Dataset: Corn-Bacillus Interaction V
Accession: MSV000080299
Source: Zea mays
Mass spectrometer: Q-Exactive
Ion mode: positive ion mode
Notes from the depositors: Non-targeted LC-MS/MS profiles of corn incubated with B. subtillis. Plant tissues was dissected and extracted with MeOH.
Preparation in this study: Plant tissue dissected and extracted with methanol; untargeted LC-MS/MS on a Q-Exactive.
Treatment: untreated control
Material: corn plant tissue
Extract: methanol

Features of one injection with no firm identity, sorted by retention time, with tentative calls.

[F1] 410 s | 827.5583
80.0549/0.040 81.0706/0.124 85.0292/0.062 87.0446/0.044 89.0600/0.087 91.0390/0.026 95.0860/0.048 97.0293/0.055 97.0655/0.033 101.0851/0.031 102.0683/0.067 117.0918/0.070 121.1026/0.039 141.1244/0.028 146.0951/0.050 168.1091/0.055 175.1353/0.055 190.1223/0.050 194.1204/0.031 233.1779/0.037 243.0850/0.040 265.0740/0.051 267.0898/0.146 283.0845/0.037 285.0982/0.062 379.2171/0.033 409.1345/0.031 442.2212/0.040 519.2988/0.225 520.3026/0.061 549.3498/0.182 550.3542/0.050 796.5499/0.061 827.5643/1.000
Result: By mass alone: 117.0918 C6H13O2+, 97.0655 C6H9O+, 97.0293 C5H5O2+, 95.0860 C7H11+, 91.0390 C3H7O3+, 89.0600 C4H9O2+, 87.0446 C4H7O2+, 85.0292 C4H5O2+, 81.0706 C6H9+. Possible markers: 89.0600 (polyethylene glycol unit). No confident formula. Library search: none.

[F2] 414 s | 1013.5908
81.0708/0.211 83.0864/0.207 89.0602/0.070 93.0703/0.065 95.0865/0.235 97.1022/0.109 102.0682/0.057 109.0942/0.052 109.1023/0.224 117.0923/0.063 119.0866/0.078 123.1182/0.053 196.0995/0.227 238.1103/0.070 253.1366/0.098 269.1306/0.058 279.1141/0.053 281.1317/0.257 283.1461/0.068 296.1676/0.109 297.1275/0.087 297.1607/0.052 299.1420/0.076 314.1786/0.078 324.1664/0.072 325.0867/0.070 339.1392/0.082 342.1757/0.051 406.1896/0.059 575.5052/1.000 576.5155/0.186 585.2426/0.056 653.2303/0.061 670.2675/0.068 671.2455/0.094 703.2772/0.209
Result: By mass alone: 95.0865 C7H11+, 93.0703 C7H9+, 89.0602 C4H9O2+, 83.0864 C6H11+, 81.0708 C6H9+. No confident formula. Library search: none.

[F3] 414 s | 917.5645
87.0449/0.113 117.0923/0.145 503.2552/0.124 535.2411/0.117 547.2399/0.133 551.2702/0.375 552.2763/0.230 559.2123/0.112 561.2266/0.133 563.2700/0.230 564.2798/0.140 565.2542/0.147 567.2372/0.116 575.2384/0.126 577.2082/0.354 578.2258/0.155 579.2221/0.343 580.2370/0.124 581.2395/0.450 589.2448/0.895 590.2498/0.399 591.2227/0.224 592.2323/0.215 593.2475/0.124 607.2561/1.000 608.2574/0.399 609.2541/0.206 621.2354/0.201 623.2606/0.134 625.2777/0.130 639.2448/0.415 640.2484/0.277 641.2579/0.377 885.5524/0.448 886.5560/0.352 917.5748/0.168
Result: By mass alone: 87.0449 C4H7O2+. No confident formula. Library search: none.

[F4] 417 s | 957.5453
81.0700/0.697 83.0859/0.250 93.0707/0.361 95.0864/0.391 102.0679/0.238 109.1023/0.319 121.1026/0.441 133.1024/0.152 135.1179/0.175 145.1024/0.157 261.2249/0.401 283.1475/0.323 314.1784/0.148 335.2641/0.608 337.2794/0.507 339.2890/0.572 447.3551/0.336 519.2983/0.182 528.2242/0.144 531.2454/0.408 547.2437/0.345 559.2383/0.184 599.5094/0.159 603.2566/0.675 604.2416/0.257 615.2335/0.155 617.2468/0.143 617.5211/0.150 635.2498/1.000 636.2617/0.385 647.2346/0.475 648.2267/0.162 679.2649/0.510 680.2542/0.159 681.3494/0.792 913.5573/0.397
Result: Losses from the precursor: CO2 to 913.5573. By mass alone: 95.0864 C7H11+, 93.0707 C7H9+, 83.0859 C6H11+, 81.0700 C6H9+. No confident formula. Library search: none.

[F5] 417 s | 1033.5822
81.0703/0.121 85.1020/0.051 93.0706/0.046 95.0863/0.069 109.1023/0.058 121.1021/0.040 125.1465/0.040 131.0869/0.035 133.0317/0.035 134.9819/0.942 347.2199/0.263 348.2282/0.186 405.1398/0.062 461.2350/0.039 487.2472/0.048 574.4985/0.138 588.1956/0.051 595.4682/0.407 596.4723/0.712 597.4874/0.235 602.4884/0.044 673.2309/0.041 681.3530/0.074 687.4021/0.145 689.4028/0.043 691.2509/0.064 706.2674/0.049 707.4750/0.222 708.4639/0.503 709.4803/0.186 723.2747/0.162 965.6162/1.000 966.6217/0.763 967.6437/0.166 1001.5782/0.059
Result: Losses from the precursor: C12H20O10 to 709.4803. By mass alone: 95.0863 C7H11+, 85.1020 C6H13+, 81.0703 C6H9+. No confident formula. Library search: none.
